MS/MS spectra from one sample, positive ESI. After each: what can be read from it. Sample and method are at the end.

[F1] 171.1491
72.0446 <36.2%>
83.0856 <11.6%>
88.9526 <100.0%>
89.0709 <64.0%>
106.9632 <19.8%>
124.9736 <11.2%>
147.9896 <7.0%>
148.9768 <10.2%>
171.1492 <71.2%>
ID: Likely formula C9H18N2O ([M+H]+, ion C9H19N2O+). RT = 6.2 min

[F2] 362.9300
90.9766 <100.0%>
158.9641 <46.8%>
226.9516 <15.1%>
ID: Probably not a sample metabolite as such: salt cluster ion, C2H9O10SNa6+. Confidence 0.97. RT = 6.3 min

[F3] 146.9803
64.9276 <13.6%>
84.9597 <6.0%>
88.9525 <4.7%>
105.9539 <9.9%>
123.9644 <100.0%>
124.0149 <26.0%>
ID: Likely inorganic or metal-containing ion. A better scan would help confirm this. Confidence 0.76. RT = 5.9 min

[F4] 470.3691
57.0704 <15.3%> "C4H9+"
71.0858 <24.5%> "C5H11+"
73.0650 <5.2%> "C4H9O+"
85.1013 <17.1%> "C6H13+"
89.0597 <100.0%> "C4H9O2+"
90.9766 <5.9%>
129.9874 <6.1%>
133.0856 <33.0%> "C6H13O3+"
177.1122 <5.7%> "C8H17O4+"
453.3410 <5.8%> "C23H49O8+ (loss of NH3)"
ID: Tentatively CCCCCCCCCOCCOCCOCCOCCOCCOCCOCCO or a related isomer (C23H48O8, [M+NH4]+). Likely class: Organooxygen compounds. Confidence 0.52. RT = 5.8 min.
Candidates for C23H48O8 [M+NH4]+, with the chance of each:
CCCCCCCCCOCCOCCOCCOCCOCCOCCOCCO (41%)
CCC(C)CCCCCOCCOCCOCCOCCOCCOCCOCCO (in silico) (3%)
CC(C)CCCCCCOCCOCCOCCOCCOCCOCCOCCO (in silico) (3%)
something else (53%)

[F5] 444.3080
55.0547 <19.3%> "C4H7+"
57.0703 <45.9%> "C4H9+"
83.0856 <26.4%> "C6H11+"
98.9842 <10.7%> "H4O4P+"
101.0961 <36.8%> "C6H13O+"
143.0103 <13.9%> "C2H8O5P+"
199.0729 <100.0%> "C6H16O5P+"
299.1610 <74.1%> "C12H28O6P+ (loss of C8H19NO)"
300.1640 <5.4%>
399.2509 <36.1%> "C18H40O7P+ (loss of C2H7N)"
ID: Likely formula C20H43O7P ([M+NH4]+, ion C20H47NO7P+). Likely class: Organic phosphoric acids and derivatives. Confidence 0.88. RT = 6.4 min

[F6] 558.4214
71.0859 <30.8%> "C5H11+"
85.1013 <13.8%> "C6H13+"
89.0596 <100.0%> "C4H9O2+"
127.9808 <7.2%>
133.0859 <49.3%> "C6H13O3+"
171.1757 <6.2%>
245.0975 <6.8%>
281.2137 <5.8%>
447.3463 <7.1%>
ID: Tentatively CCCCCCCCCOCCOCCOCCOCCOCCOCCOCCOCCOCCO (C27H56O10, [M+NH4]+). Likely class: Organooxygen compounds. Confidence 0.53. RT = 5.8 min.
Candidates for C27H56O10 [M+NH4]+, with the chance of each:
CCCCCCCCCOCCOCCOCCOCCOCCOCCOCCOCCOCCO (53%)
something else (47%)

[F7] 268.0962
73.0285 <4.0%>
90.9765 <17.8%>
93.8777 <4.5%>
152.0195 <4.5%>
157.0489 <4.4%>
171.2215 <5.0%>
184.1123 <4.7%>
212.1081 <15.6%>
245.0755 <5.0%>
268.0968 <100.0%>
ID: Tentative composition C16H14NO3+. RT = 5.9 min

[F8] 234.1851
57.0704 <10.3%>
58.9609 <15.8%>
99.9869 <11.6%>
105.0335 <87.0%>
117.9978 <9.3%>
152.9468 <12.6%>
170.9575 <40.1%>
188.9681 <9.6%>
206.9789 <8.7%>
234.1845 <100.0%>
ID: Tentative composition C15H24NO+. RT = 5.9 min

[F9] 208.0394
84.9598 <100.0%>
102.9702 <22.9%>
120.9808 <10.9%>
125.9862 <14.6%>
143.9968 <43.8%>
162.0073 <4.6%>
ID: Probably not a sample metabolite as such: calcium adduct ion, CaC7H10N3O2+. Confidence 0.80. RT = 6.3 min

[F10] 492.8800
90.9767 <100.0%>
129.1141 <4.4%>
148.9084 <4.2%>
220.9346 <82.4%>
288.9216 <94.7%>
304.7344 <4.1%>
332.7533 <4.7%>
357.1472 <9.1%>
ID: Likely inorganic or metal-containing ion. Confidence 0.80. RT = 6.1 min

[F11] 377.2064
57.0704 <2.8%> "C4H9+"
117.8349 <3.4%>
146.9816 <18.5%> "C2H5NaO4P+"
277.1165 <17.6%> "C10H23NaO5P+ (loss of C6H12O)"
321.1436 <16.2%> "C12H27NaO6P+ (loss of C4H8)"
329.8494 <3.8%>
336.1198 <20.5%>
377.2066 <100.0%> "precursor"
ID: Likely formula C16H35O6P ([M+Na]+, ion C16H35NaO6P+). Confidence 0.94. RT = 6.3 min.
Candidates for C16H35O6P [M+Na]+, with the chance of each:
CCCCOCCOP(=O)(OCCCC)OCCOCCCC (in silico) (17%)
something else (83%)

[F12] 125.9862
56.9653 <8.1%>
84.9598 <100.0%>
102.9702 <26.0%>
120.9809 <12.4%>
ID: Probably not a sample metabolite as such: calcium adduct ion, CaC3H4NO2+. Confidence 0.65. RT = 6.3 min

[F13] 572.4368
57.0704 <14.2%> "C4H9+"
71.0859 <18.2%> "C5H11+"
73.0652 <5.7%> "C4H9O+"
85.1011 <17.5%> "C6H13+"
87.0439 <7.9%> "C4H7O2+"
89.0598 <100.0%> "C4H9O2+"
133.0860 <47.4%> "C6H13O3+"
177.1123 <12.0%> "C8H17O4+"
229.2161 <4.8%> "C14H29O2+"
ID: Tentatively CCCCCCCCCCOCCOCCOCCOCCOCCOCCOCCOCCOCCO or a related isomer (C28H58O10, [M+NH4]+). Likely class: Organooxygen compounds. Confidence 0.52. RT = 6.2 min.
Candidates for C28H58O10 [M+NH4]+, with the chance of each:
CCCCCCCCCCOCCOCCOCCOCCOCCOCCOCCOCCOCCO (52%)
CC(C)CCCCCCCOCCOCCOCCOCCOCCOCCOCCOCCOCCO (4%)
something else (44%)

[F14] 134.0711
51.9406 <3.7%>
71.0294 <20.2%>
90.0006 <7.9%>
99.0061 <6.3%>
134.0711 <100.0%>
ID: Likely formula C7H7N3 ([M+H]+, ion C7H8N3+). RT = 6.2 min

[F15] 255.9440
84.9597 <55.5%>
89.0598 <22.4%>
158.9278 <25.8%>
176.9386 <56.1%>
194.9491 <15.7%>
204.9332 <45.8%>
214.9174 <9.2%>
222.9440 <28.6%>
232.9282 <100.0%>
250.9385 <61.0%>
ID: Likely inorganic or metal-containing ion. Confidence 0.80. RT = 5.8 min

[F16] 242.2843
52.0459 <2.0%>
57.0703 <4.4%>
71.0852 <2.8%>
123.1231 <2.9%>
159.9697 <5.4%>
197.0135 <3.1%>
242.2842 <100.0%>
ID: Ion formula C16H36N+; adduct and structure open. RT = 6.0 min

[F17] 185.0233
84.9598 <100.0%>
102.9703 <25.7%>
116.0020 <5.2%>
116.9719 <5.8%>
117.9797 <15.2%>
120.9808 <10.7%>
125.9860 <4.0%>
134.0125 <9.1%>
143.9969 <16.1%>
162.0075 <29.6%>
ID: Probably not a sample metabolite as such: calcium adduct ion, CaC5H9N2O3+. Confidence 0.93. RT = 6.0 min

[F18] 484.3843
57.0703 <14.1%> "C4H9+"
71.0857 <21.5%> "C5H11+"
85.1014 <26.3%> "C6H13+"
89.0597 <100.0%> "C4H9O2+"
99.1166 <4.3%> "C7H15+"
133.0859 <44.3%> "C6H13O3+"
177.1122 <13.2%> "C8H17O4+"
467.3574 <12.3%> "C24H51O8+ (loss of NH3)"
ID: Tentatively CCCCCCCCCCOCCOCCOCCOCCOCCOCCOCCO or a related isomer (C24H50O8, [M+NH4]+). Likely class: Organooxygen compounds. Confidence 0.66. RT = 6.2 min.
Candidates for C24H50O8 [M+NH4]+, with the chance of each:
CCCCCCCCCCOCCOCCOCCOCCOCCOCCOCCO (66%)
something else (34%)

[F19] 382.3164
57.0704 <5.5%> "C4H9+"
71.0858 <34.1%> "C5H11+"
80.9479 <9.2%>
85.1012 <31.1%> "C6H13+"
89.0597 <100.0%> "C4H9O2+"
133.0857 <52.0%> "C6H13O3+"
177.1111 <8.2%> "C8H17O4+"
237.8154 <6.1%>
239.1480 <21.0%> "C10H23O6+ (loss of C9H21N)"
365.2875 <23.8%>
ID: Tentatively 3,6,9,12,15-Pentaoxatetracosan-1-ol, CCCCCCCCCOCCOCCOCCOCCOCCO or a related isomer (C19H40O6, [M+NH4]+). Confidence 0.51. RT = 5.8 min.
Candidates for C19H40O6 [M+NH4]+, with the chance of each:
3,6,9,12,15-Pentaoxatetracosan-1-ol, CCCCCCCCCOCCOCCOCCOCCOCCO (37%)
CCC(C)CCCCCOCCOCCOCCOCCOCCO (7%)
CCCCCCC(C)COCCOCCOCCOCCOCCO (7%)
CCCC(C)CCCCOCCOCCOCCOCCOCCO (5%)
CCCCCC(C)CCOCCOCCOCCOCCOCCO (5%)
something else (39%)

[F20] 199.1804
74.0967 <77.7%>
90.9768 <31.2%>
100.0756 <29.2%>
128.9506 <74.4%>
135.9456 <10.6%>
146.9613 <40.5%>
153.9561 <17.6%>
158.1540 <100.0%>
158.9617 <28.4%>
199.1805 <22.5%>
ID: Tentative composition C11H23N2O+. RT = 6.1 min

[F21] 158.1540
55.9349 <3.0%>
57.0703 <10.2%> "C4H9+ (loss of C5H11NO)"
64.9778 <2.0%>
90.9766 <27.7%>
102.0913 <42.1%> "C5H12NO+ (loss of C4H8)"
125.0024 <2.4%>
128.9509 <3.2%>
146.9611 <2.5%>
158.1540 <100.0%> "precursor"
ID: Likely formula C9H19NO ([M+H]+, ion C9H20NO+). Confidence 0.85. RT = 6.2 min.
Candidates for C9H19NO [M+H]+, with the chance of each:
3-methyl-N-(2-methylpropyl)butanamide, CC(C)CNC(=O)CC(C)C (6%)
N-(2-methylpropyl)pentanamide, CCCCC(=O)NCC(C)C (6%)
N,N-dibutylformamide, CCCCN(C=O)CCCC (5%)
something else (83%)

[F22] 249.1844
57.0703 <18.7%> "C4H9+ (piece *C(C)(C)C)"
80.9480 <3.5%>
84.9602 <3.3%>
137.0597 <5.7%> "C8H9O2+ (loss of C8H16)"
193.1225 <60.7%> "C12H17O2+ (piece *c1cc(C(C)=O)cc(C(C)(C)C)c1O)"
194.1265 <4.4%>
249.1848 <100.0%> "precursor"
ID: Likely 3',5'-Bis(tert-butyl)-4'-hydroxyacetophenone, CC(=O)c1cc(C(C)(C)C)c(O)c(C(C)(C)C)c1 (C16H24O2, [M+H]+). Confidence 0.76. RT = 6.2 min.
Candidates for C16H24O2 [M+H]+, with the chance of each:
3',5'-Bis(tert-butyl)-4'-hydroxyacetophenone, CC(=O)c1cc(C(C)(C)C)c(O)c(C(C)(C)C)c1 (76%)
1-(3,5-ditert-butyl-2-hydroxyphenyl)ethanone, CC(=O)c1cc(C(C)(C)C)cc(C(C)(C)C)c1O (3%)
7-tert-butyl-2,2,8-trimethyl-3,4-dihydrochromen-6-ol, Cc1c2c(cc(O)c1C(C)(C)C)CCC(C)(C)O2 (3%)
something else (18%)

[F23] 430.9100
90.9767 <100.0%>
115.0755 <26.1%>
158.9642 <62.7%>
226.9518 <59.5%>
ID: Likely inorganic or metal-containing ion. Confidence 0.80. RT = 6.1 min

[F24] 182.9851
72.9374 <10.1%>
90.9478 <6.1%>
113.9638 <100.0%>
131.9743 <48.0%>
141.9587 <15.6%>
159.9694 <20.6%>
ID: Likely inorganic or metal-containing ion. Confidence 0.80. RT = 5.9 min

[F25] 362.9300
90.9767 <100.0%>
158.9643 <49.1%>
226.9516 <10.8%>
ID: Probably not a sample metabolite as such: salt cluster ion, C2H9O10SNa6+. Confidence 0.97. RT = 5.8 min

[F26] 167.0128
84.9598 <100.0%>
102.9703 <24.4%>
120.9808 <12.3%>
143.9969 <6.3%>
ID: Likely inorganic or metal-containing ion. Confidence 0.80. RT = 6.2 min

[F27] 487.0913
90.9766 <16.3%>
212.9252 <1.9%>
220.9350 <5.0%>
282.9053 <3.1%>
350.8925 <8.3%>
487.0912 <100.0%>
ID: Likely inorganic or metal-containing ion. Confidence 0.65. RT = 6.2 min

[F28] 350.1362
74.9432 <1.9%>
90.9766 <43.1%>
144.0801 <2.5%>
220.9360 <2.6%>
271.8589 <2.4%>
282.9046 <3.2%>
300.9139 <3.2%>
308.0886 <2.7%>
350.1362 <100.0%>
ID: Ion formula C19H21NNaO4+; adduct and structure open. This ion alone may not settle the call. RT = 5.8 min

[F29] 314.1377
268.0964 <100.0%> "C16H14NO3+ (loss of C2H6O)"
269.1001 <10.2%>
286.1069 <55.6%> "C16H16NO4+ (loss of C2H4)"
287.1105 <5.2%>
ID: Tentatively Coumarin 314, CCOC(=O)c1cc2cc3c4c(c2oc1=O)CCCN4CCC3 (C18H19NO4, [M+H]+). Likely class: Coumarins and derivatives. Confidence 0.52. RT = 6.3 min.
Candidates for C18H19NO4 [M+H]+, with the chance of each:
Coumarin 314, CCOC(=O)c1cc2cc3c4c(c2oc1=O)CCCN4CCC3 (52%)
something else (48%)

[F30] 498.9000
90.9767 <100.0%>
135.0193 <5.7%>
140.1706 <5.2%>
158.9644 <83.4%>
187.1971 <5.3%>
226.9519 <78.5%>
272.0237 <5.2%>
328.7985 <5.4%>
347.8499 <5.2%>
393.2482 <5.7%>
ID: Probably not a sample metabolite as such: salt cluster ion, C7H3O10F6Na6+. Confidence 0.96. RT = 6.0 min

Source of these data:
Mass spectrometer: Q Exactive
Preparation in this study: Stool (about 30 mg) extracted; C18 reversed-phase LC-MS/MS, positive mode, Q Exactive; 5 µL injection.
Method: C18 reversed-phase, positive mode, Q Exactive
Material: standard mix
Run type: standard
Dataset: SEED - Hyperbaric
Keywords: stool
